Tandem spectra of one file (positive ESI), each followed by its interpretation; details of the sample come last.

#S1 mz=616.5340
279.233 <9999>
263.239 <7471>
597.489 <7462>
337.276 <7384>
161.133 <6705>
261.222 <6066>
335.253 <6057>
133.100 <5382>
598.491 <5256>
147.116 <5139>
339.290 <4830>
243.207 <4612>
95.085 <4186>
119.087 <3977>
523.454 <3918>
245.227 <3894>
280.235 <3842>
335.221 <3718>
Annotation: Low-mass fragments fit 161.133 C12H17+. Eluted at 502 s.

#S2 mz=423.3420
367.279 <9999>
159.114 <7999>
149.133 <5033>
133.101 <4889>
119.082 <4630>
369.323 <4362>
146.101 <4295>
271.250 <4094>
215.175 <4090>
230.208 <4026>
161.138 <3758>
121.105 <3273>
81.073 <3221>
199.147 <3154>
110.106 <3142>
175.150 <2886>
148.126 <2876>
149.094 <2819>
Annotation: Precursor loses C4H8 to 367.279. Low-mass fragments fit 149.133 C11H17+, 133.101 C10H13+, 119.082 C4H11N2O2+. Eluted at 504 s.

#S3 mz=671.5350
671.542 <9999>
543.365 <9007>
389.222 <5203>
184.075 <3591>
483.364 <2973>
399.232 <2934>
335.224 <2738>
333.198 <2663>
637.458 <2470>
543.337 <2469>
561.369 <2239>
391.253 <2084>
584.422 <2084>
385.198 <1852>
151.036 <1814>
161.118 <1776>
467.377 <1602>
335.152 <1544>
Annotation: Low-mass fragments fit 161.118 C8H17O3+. Eluted at 506 s.

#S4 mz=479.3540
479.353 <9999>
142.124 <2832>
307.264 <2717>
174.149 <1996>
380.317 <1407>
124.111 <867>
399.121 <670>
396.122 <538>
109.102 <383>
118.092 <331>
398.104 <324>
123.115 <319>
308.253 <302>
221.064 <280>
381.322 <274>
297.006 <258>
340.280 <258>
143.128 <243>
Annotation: Low-mass fragments fit 142.124 C8H16NO+, 109.102 C8H13+. Eluted at 506 s.

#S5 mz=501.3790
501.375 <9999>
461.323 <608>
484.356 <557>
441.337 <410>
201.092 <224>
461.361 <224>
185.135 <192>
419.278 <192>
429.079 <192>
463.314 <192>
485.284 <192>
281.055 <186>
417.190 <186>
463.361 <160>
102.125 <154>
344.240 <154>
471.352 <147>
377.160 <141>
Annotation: Unknown. Eluted at 507 s.

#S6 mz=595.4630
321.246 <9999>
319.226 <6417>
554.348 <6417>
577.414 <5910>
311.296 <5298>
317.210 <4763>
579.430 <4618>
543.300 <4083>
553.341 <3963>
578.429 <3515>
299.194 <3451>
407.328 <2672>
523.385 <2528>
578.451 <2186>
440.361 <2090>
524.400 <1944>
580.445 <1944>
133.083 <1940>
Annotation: No confident match or formula. Eluted at 511 s.

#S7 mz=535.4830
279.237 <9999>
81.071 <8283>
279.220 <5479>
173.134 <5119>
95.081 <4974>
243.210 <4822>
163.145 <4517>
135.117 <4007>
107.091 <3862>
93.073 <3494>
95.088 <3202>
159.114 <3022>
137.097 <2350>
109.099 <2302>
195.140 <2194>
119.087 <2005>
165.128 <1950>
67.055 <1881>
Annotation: Low-mass fragments fit 173.134 C13H17+, 165.128 C11H17O+, 163.145 C7H19N2O2+, 137.097 C9H13O+, 135.117 C10H15+. Eluted at 512 s.

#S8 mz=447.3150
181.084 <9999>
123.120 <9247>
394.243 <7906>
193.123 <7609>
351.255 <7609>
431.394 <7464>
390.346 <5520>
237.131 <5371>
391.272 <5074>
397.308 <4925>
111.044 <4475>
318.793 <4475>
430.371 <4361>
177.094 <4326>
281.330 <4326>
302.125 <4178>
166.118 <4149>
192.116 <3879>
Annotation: Low-mass fragments fit 111.044 C6H7O2+. Eluted at 513 s.

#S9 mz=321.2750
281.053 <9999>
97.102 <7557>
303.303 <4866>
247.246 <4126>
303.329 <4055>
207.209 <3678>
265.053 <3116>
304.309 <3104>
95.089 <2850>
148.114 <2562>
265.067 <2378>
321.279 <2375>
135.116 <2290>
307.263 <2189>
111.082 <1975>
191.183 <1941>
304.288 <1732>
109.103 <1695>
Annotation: Low-mass fragments fit 97.102 C7H13+. Eluted at 514 s.

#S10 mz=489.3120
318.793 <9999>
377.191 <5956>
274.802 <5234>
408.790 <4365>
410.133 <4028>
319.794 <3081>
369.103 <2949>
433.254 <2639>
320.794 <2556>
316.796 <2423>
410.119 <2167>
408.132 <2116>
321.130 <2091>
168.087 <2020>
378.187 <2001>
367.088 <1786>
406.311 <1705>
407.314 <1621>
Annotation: The ion is C29H46O4P+. This scan alone may not settle the call. Much of the strong signal is not assigned to this ion. Eluted at 516 s.

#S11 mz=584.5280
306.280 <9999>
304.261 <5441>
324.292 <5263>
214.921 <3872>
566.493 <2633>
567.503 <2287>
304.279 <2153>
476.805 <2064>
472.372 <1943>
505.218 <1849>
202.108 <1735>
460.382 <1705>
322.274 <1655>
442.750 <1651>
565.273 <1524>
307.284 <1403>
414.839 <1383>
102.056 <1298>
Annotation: Precursor loses NH3 to 567.503. Low-mass fragments fit 102.056 C4H8NO2+. Eluted at 516 s.

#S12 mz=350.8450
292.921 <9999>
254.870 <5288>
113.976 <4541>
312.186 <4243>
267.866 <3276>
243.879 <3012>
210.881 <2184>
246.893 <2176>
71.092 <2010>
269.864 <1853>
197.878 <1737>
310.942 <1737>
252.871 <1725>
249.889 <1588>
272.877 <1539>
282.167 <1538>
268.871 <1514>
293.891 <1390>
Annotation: Reads as inorganic or metal-containing ion. Confidence 0.65. Eluted at 527 s.

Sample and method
Sample origin: Lecanicillium psalliotae
Acquired on: Xevo TQ MS
Study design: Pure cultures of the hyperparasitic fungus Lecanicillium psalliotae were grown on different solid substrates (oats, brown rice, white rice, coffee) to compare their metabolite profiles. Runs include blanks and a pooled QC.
Sample metadata: strain: H35; medium: brown rice
Data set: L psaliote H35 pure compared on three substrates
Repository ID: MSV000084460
